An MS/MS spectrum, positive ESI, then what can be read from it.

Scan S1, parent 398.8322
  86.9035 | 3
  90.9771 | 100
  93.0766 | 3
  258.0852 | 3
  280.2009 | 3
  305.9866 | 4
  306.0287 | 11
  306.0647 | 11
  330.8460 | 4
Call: Likely inorganic or metal-containing ion. Elutes at 1.2 min.

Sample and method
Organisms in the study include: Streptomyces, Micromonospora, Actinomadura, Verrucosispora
Mass spectrometer: Q Exactive
Run details: extract: ethyl acetate; time: 7 days; method: Q Exactive, C18, positive mode; material: bacterial culture crude extract; strain: PTE-064; medium: medium A1
Study: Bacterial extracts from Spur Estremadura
